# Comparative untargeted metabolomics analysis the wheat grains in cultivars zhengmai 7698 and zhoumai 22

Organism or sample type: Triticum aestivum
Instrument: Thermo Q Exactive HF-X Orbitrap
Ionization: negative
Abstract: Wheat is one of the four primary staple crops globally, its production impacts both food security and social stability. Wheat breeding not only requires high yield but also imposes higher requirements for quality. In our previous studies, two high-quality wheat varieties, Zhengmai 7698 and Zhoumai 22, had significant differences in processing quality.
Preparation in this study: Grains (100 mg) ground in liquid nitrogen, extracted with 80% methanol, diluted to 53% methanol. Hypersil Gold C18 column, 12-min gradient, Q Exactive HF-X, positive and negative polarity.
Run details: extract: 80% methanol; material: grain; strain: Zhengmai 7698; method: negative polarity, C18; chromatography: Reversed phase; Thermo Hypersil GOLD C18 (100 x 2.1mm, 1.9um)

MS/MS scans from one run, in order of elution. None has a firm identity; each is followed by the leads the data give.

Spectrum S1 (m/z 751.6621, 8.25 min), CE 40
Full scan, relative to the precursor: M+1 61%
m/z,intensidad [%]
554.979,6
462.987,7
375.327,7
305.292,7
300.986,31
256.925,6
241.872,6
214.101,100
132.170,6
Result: Best ion formula, uncertain: C50H87O4-. This ion alone may not settle the call.

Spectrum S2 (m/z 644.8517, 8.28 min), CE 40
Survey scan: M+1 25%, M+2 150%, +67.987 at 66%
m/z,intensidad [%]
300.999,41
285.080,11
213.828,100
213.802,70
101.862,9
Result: Reads as inorganic or metal-containing ion.

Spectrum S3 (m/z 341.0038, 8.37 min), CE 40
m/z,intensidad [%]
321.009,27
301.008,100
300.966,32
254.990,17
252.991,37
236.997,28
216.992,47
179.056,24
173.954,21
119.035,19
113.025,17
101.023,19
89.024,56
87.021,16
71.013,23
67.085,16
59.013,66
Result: No confident match or formula. The spectrum may be mixed.

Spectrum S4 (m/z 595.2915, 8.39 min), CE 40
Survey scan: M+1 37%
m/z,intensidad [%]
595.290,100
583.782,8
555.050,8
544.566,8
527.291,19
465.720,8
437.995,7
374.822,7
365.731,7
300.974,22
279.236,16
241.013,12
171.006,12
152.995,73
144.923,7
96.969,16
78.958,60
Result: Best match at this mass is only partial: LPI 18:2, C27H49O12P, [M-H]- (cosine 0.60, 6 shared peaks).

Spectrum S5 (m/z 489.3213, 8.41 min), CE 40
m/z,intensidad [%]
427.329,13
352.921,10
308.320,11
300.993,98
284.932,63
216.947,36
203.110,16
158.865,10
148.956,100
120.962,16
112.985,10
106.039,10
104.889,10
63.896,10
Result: The ion is C27H44F3O4-. This ion alone may not settle the call. Some main peaks are unassigned, so the spectrum may be mixed. The spectrum may be mixed.

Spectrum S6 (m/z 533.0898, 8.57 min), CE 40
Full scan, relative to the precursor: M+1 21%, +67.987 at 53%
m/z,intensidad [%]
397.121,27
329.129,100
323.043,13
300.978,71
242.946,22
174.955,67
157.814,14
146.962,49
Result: Reads as inorganic or metal-containing ion.

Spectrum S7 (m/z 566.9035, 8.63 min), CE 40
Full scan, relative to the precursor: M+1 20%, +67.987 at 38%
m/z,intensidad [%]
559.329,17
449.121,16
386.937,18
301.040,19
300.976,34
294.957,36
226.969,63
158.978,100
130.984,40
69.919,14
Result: Reads as inorganic or metal-containing ion.

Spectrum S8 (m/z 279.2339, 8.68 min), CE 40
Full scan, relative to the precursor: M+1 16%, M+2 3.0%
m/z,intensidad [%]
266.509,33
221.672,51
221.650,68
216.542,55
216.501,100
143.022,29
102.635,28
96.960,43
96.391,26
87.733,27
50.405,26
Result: Best ion formula, uncertain: C18H31O2-. A better scan would help confirm this. Some main peaks are unassigned, so the spectrum may be mixed.

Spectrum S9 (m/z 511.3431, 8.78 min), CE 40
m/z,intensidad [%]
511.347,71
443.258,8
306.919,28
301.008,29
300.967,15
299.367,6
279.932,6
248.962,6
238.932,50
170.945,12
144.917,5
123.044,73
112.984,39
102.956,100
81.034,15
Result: Not annotated. The spectrum may be mixed.

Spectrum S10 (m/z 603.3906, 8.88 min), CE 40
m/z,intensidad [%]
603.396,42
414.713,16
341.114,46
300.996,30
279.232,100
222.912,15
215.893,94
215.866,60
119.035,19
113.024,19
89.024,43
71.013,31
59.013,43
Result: Unknown. The spectrum may be mixed.

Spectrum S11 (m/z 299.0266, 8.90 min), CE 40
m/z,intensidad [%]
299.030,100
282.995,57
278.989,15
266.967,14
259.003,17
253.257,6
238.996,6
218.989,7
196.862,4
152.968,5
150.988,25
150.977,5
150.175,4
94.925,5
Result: Formula candidates: C9H7N4O8- (30% of fragment height). The spectrum may be mixed.

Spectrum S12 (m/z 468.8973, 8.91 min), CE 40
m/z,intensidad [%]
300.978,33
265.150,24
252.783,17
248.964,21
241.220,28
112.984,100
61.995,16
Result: Reads as inorganic or metal-containing ion. The spectrum may be mixed.

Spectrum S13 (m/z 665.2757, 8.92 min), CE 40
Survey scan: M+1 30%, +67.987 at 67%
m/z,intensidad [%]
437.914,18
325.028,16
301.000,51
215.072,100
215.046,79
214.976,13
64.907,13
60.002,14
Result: Formula candidates: C32H45N2O11S- (74% of fragment height).

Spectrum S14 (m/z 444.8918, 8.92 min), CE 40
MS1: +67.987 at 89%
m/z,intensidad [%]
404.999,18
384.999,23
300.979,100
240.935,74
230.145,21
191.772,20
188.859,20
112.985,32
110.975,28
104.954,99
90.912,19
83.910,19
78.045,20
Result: Reads as inorganic or metal-containing ion.

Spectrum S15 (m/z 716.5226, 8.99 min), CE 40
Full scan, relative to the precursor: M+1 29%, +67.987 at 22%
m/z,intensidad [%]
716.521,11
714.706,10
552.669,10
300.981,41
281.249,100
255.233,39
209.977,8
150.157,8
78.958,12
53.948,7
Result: The ion is C39H75NO8P-. A better scan would help confirm this.

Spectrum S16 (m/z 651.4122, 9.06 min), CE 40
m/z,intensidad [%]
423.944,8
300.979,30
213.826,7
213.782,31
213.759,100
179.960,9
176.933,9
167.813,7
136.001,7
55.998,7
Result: Best ion formula, uncertain: C36H59O10-. Some main peaks are unassigned, so the spectrum may be mixed. The spectrum may be mixed.

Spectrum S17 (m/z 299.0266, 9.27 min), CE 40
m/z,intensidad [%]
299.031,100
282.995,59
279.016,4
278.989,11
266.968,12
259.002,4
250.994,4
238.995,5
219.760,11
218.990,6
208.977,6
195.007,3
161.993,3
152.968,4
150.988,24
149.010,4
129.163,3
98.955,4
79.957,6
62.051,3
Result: Formula candidates: C9H7N4O8- (37% of fragment height).

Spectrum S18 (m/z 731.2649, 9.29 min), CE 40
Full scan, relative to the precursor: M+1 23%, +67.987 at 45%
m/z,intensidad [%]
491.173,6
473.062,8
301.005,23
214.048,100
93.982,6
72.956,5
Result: Formula candidates: C28H48N2O18P- (91% of fragment height).

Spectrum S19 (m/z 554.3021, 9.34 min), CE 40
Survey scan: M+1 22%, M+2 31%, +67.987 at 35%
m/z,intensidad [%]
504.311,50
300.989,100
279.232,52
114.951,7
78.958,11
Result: Best ion formula, uncertain: C26H50ClNO7P-. A better scan would help confirm this.
